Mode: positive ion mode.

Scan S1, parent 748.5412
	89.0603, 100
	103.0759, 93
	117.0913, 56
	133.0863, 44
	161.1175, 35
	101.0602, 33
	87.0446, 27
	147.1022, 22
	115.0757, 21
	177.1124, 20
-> Likely formula C36H74O14 ([M+NH4]+, ion C36H78NO14+). Confidence 0.76. RT 8.8 min.
Peak formulas, by exact mass: 87.0446 C4H7O2+ | 89.0603 C4H9O2+ | 101.0602 C5H9O2+ | 103.0759 C5H11O2+ | 115.0757 C6H11O2+ | 117.0913 C6H13O2+ | 133.0863 C6H13O3+ | 147.1022 C7H15O3+ | 161.1175 C8H17O3+ | 177.1124 C8H17O4+

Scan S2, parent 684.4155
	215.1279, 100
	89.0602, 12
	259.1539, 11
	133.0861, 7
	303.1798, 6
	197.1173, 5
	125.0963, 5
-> Low-mass fragments fit 133.0861 C6H13O3+, 125.0963 C8H13O+, 89.0602 C4H9O2+. RT 8.9 min.

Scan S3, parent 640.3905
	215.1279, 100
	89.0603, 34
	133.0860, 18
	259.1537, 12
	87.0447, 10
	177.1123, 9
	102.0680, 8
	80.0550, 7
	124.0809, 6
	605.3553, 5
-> Low-mass fragments fit 133.0860 C6H13O3+, 89.0603 C4H9O2+, 87.0447 C4H7O2+. RT 8.9 min.

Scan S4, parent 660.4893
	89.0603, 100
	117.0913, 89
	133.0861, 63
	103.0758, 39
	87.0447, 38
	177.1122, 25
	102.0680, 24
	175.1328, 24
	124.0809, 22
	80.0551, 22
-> Likely formula C32H66O12 ([M+NH4]+, ion C32H70NO12+). Confidence 0.79. RT 8.9 min.
Peak formulas, by exact mass: 87.0447 C4H7O2+ | 89.0603 C4H9O2+ | 103.0758 C5H11O2+ | 117.0913 C6H13O2+ | 133.0861 C6H13O3+ | 175.1328 C9H19O3+ | 177.1122 C8H17O4+

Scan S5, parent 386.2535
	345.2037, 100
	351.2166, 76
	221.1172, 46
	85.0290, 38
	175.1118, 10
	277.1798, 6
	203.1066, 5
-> Likely formula C20H32O6 ([M+NH4]+, ion C20H36NO6+). Some main peaks are unassigned, so the spectrum may be mixed. RT 9.0 min.

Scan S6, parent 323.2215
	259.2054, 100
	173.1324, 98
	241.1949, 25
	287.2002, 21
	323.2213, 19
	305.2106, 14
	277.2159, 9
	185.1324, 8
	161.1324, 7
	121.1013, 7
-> Likely formula C19H30O4 ([M+H]+, ion C19H31O4+). Confidence 0.81. RT 9.0 min.
Peak formulas, by exact mass: 121.1013 C9H13+ | 161.1324 C12H17+ (loss of C7H14O4) | 173.1324 C13H17+ (loss of C6H14O4) | 241.1949 C18H25+ (loss of CH6O4) | 259.2054 C18H27O+ (loss of CH2O2 + H2O) | 277.2159 C18H29O2+ (loss of CH2O2) | 323.2213 C19H31O4+ (precursor)

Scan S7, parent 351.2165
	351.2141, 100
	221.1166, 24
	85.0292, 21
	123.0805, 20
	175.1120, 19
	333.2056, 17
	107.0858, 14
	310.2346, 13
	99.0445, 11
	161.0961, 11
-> Mass differences fit H2O to 333.2056. Low-mass fragments fit 161.0961 C11H13O+, 123.0805 C8H11O+, 107.0858 C8H11+, 99.0445 C5H7O2+. RT 9.1 min.

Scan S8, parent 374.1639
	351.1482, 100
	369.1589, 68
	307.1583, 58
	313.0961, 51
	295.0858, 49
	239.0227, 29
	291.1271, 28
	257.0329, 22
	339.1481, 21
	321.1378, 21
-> Unassigned. RT 9.1 min.

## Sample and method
Sample origin: Pseudo-nitzschia delicatissima
Mass spectrometer: Q Exactive
Study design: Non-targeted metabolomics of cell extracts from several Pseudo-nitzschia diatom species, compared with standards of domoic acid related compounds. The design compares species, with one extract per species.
Extract: 20% methanol
Method: Q Exactive, positive mode, top5 DDA
Material: cell extract
Dataset: Pseudonitzschia Cell Extracts 191228
Tags: Pseudo-Nitzschia, Metabolomics, GNPS
Accession: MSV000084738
